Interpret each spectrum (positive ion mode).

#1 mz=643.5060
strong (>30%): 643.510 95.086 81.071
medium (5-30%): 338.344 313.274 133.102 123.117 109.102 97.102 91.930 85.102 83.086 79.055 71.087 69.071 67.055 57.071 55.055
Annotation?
Small ions: 123.117 C9H15+, 109.102 C8H13+, 97.102 C7H13+, 95.086 C7H11+, 85.102 C6H13+, 83.086 C6H11+, 81.071 C6H9+, 79.055 C6H7+, 71.087 C5H11+, 69.071 C5H9+, 67.055 C5H7+, 57.071 C4H9+, 55.055 C4H7+. Ranked ion formulas (unconfirmed): C39H67N2O5+, score 0.14. tR 13.2 min.

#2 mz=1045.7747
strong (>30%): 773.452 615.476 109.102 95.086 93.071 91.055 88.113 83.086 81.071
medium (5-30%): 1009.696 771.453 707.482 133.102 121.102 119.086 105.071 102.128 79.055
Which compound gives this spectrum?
Small ions: 133.102 C10H13+, 121.102 C9H13+, 119.086 C9H11+, 109.102 C8H13+, 105.071 C8H9+, 102.128 C6H16N+, 95.086 C7H11+, 93.071 C7H9+, 91.055 C7H7+, 88.113 C5H14N+, 83.086 C6H11+, 81.071 C6H9+, 79.055 C6H7+. Commonly read as 91.055 (benzyl or tropylium), though other structures fit. tR 14.8 min.

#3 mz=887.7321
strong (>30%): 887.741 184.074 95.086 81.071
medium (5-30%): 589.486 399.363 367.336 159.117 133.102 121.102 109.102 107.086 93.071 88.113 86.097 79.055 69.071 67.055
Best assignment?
Small ions: 133.102 C10H13+, 121.102 C9H13+, 109.102 C8H13+, 107.086 C8H11+, 95.086 C7H11+, 93.071 C7H9+, 88.113 C5H14N+, 86.097 C5H12N+, 81.071 C6H9+, 79.055 C6H7+, 69.071 C5H9+, 67.055 C5H7+. tR 14.8 min.

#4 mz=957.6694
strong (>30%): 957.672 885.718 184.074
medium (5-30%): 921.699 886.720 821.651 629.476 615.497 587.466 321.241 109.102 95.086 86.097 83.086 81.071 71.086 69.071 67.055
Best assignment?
Mass differences fit HCl to 921.699. Small ions: 109.102 C8H13+, 95.086 C7H11+, 86.097 C5H12N+, 83.086 C6H11+, 81.071 C6H9+, 71.086 C5H11+, 69.071 C5H9+, 67.055 C5H7+. tR 13.8 min.

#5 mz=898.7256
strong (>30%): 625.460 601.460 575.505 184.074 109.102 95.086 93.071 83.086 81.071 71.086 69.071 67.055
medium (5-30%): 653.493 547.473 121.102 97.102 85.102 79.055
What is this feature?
Small ions: 121.102 C9H13+, 109.102 C8H13+, 97.102 C7H13+, 95.086 C7H11+, 93.071 C7H9+, 85.102 C6H13+, 83.086 C6H11+, 81.071 C6H9+, 79.055 C6H7+, 71.086 C5H11+, 69.071 C5H9+, 67.055 C5H7+. tR 14.7 min.

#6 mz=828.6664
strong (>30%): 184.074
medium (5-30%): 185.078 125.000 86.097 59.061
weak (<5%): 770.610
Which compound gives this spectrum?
Small ions: 86.097 C5H12N+, 59.061 C2H7N2+. tR 13.3 min.

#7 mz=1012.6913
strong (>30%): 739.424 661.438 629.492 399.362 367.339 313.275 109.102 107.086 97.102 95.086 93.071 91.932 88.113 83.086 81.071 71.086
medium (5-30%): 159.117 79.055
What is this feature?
Small ions: 109.102 C8H13+, 107.086 C8H11+, 97.102 C7H13+, 95.086 C7H11+, 93.071 C7H9+, 88.113 C5H14N+, 83.086 C6H11+, 81.071 C6H9+, 79.055 C6H7+, 71.086 C5H11+. tR 14.3 min.

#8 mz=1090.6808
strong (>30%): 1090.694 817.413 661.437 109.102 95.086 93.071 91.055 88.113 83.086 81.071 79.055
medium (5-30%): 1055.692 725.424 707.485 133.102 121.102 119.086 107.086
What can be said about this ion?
Small ions: 121.102 C9H13+, 119.086 C9H11+, 109.102 C8H13+, 107.086 C8H11+, 95.086 C7H11+, 93.071 C7H9+, 91.055 C7H7+, 88.113 C5H14N+, 83.086 C6H11+, 81.071 C6H9+, 79.055 C6H7+. Commonly read as 91.055 (benzyl or tropylium), though other structures fit. tR 14.4 min.

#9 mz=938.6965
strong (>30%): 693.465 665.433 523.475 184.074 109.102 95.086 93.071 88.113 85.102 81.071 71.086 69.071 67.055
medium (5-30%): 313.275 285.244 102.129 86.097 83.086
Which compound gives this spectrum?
Small ions: 109.102 C8H13+, 102.129 C6H16N+, 95.086 C7H11+, 93.071 C7H9+, 88.113 C5H14N+, 86.097 C5H12N+, 85.102 C6H13+, 83.086 C6H11+, 81.071 C6H9+, 71.086 C5H11+, 69.071 C5H9+, 67.055 C5H7+. tR 14.6 min.

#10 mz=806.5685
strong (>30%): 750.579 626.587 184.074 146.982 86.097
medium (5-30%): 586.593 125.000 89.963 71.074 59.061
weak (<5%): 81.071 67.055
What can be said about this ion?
C46H81NO8P+; most likely C46H80NO8P as [M+H]+. No structure assigned. Likely class: Glycerophospholipids. Confidence 0.83. tR 14.0 min.
Peaks: 67.055 C5H7+; 81.071 C6H9+; 86.097 C5H12N+; 125.000 C2H6O4P+; 586.593 C40H76NO+; 750.579 C44H81NO6P+ (loss of C2O2)

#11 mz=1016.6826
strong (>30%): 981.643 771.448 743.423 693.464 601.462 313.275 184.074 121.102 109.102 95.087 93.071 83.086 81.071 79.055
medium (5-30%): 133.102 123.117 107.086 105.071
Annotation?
Small ions: 121.102 C9H13+, 109.102 C8H13+, 107.086 C8H11+, 105.071 C8H9+, 95.087 C7H11+, 93.071 C7H9+, 83.086 C6H11+, 81.071 C6H9+, 79.055 C6H7+. tR 13.3 min.

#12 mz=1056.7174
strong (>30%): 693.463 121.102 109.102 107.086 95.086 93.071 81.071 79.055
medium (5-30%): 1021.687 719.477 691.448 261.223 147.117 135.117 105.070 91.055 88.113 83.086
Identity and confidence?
Mass differences fit H2O + NH3 to 1021.687. Small ions: 121.102 C9H13+, 109.102 C8H13+, 107.086 C8H11+, 105.070 C8H9+, 95.086 C7H11+, 93.071 C7H9+, 91.055 C7H7+, 88.113 C5H14N+, 83.086 C6H11+, 81.071 C6H9+, 79.055 C6H7+. Commonly read as 91.055 (benzyl or tropylium), though other structures fit. tR 13.6 min.

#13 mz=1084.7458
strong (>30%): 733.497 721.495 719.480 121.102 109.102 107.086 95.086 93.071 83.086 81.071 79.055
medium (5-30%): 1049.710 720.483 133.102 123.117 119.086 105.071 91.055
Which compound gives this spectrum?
Mass differences fit H2O + NH3 to 1049.710. Small ions: 123.117 C9H15+, 121.102 C9H13+, 119.086 C9H11+, 109.102 C8H13+, 107.086 C8H11+, 105.071 C8H9+, 95.086 C7H11+, 93.071 C7H9+, 91.055 C7H7+, 83.086 C6H11+, 81.071 C6H9+, 79.055 C6H7+. Commonly read as 91.055 (benzyl or tropylium), though other structures fit. tR 14.0 min.

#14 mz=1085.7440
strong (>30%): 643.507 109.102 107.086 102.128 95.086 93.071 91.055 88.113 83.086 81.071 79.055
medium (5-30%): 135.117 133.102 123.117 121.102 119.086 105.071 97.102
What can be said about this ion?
Small ions: 123.117 C9H15+, 121.102 C9H13+, 119.086 C9H11+, 109.102 C8H13+, 107.086 C8H11+, 105.071 C8H9+, 102.128 C6H16N+, 97.102 C7H13+, 95.086 C7H11+, 93.071 C7H9+, 91.055 C7H7+, 88.113 C5H14N+, 83.086 C6H11+, 81.071 C6H9+, 79.055 C6H7+. Commonly read as 91.055 (benzyl or tropylium), though other structures fit. tR 14.5 min.

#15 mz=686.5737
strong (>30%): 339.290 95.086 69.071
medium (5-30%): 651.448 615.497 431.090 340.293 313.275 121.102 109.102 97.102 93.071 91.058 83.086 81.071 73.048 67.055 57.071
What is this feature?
Ion formula probably C43H76NO5+. tR 13.6 min.
Peaks: 57.071 C4H9+; 67.055 C5H7+; 69.071 C5H9+; 81.071 C6H9+; 83.086 C6H11+; 93.071 C7H9+; 95.086 C7H11+; 97.102 C7H13+; 109.102 C8H13+; 121.102 C9H13+; 313.275 C19H37O3+; 339.290 C21H39O3+

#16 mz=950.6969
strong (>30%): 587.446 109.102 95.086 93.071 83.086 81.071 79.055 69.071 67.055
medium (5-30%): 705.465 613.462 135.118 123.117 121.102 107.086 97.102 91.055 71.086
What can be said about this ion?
Small ions: 135.118 C10H15+, 123.117 C9H15+, 121.102 C9H13+, 109.102 C8H13+, 107.086 C8H11+, 97.102 C7H13+, 95.086 C7H11+, 93.071 C7H9+, 91.055 C7H7+, 83.086 C6H11+, 81.071 C6H9+, 79.055 C6H7+, 71.086 C5H11+, 69.071 C5H9+, 67.055 C5H7+. Commonly read as 91.055 (benzyl or tropylium), though other structures fit. tR 14.5 min.

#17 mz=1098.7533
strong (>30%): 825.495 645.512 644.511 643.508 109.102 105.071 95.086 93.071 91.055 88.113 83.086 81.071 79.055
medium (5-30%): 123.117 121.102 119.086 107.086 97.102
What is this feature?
Small ions: 123.117 C9H15+, 121.102 C9H13+, 119.086 C9H11+, 109.102 C8H13+, 107.086 C8H11+, 105.071 C8H9+, 97.102 C7H13+, 95.086 C7H11+, 93.071 C7H9+, 91.055 C7H7+, 88.113 C5H14N+, 83.086 C6H11+, 81.071 C6H9+, 79.055 C6H7+. Commonly read as 91.055 (benzyl or tropylium), though other structures fit. tR 14.8 min.

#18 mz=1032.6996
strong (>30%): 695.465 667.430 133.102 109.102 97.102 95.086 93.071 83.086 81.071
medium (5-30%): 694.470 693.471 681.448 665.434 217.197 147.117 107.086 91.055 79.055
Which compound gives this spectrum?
Small ions: 133.102 C10H13+, 109.102 C8H13+, 107.086 C8H11+, 97.102 C7H13+, 95.086 C7H11+, 93.071 C7H9+, 91.055 C7H7+, 83.086 C6H11+, 81.071 C6H9+, 79.055 C6H7+. Commonly read as 91.055 (benzyl or tropylium), though other structures fit. tR 13.5 min.

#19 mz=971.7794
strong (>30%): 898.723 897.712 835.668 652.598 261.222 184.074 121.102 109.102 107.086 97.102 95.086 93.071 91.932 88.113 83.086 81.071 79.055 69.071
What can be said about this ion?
Small ions: 121.102 C9H13+, 109.102 C8H13+, 107.086 C8H11+, 97.102 C7H13+, 95.086 C7H11+, 93.071 C7H9+, 88.113 C5H14N+, 83.086 C6H11+, 81.071 C6H9+, 79.055 C6H7+, 69.071 C5H9+. tR 14.2 min.

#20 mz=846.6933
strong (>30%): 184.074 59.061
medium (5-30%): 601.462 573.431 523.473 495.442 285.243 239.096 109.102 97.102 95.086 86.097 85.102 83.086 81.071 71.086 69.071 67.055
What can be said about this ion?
Small ions: 109.102 C8H13+, 97.102 C7H13+, 95.086 C7H11+, 86.097 C5H12N+, 85.102 C6H13+, 83.086 C6H11+, 81.071 C6H9+, 71.086 C5H11+, 69.071 C5H9+, 67.055 C5H7+, 59.061 C2H7N2+. tR 14.7 min.

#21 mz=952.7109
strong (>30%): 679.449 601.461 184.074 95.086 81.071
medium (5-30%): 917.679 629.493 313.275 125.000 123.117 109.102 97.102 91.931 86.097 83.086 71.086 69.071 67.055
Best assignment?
Mass differences fit H2O + NH3 to 917.679. Small ions: 123.117 C9H15+, 109.102 C8H13+, 97.102 C7H13+, 95.086 C7H11+, 86.097 C5H12N+, 83.086 C6H11+, 81.071 C6H9+, 71.086 C5H11+, 69.071 C5H9+, 67.055 C5H7+. tR 13.8 min.

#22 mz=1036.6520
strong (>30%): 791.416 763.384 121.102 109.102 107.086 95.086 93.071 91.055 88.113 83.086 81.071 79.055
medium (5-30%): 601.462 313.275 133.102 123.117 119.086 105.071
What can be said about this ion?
Small ions: 123.117 C9H15+, 121.102 C9H13+, 119.086 C9H11+, 109.102 C8H13+, 107.086 C8H11+, 105.071 C8H9+, 95.086 C7H11+, 93.071 C7H9+, 91.055 C7H7+, 88.113 C5H14N+, 83.086 C6H11+, 81.071 C6H9+, 79.055 C6H7+. Commonly read as 91.055 (benzyl or tropylium), though other structures fit. tR 14.2 min.

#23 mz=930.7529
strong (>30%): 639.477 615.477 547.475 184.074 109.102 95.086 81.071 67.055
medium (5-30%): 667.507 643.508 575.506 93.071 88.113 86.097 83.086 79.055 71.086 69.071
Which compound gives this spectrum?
Small ions: 109.102 C8H13+, 95.086 C7H11+, 93.071 C7H9+, 88.113 C5H14N+, 86.097 C5H12N+, 83.086 C6H11+, 81.071 C6H9+, 79.055 C6H7+, 71.086 C5H11+, 69.071 C5H9+, 67.055 C5H7+. tR 14.3 min.

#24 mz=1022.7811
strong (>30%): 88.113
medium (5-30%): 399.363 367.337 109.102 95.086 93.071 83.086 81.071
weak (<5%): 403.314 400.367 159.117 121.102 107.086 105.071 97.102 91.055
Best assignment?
Small ions: 109.102 C8H13+, 95.086 C7H11+, 93.071 C7H9+, 88.113 C5H14N+, 83.086 C6H11+, 81.071 C6H9+. tR 14.8 min.

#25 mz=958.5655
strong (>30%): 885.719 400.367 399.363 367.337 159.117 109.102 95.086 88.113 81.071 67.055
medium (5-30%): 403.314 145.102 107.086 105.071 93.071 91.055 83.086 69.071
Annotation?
Small ions: 109.102 C8H13+, 107.086 C8H11+, 105.071 C8H9+, 95.086 C7H11+, 93.071 C7H9+, 91.055 C7H7+, 88.113 C5H14N+, 83.086 C6H11+, 81.071 C6H9+, 69.071 C5H9+, 67.055 C5H7+. Commonly read as 91.055 (benzyl or tropylium), though other structures fit. tR 14.9 min.

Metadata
Organism or sample type: Homo sapiens
MS platform: Q-Exactive
Preparation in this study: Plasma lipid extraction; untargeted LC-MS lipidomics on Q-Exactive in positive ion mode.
Clinical group: normal control
Method: positive mode LC-MS, Q-Exactive
Material: plasma
Data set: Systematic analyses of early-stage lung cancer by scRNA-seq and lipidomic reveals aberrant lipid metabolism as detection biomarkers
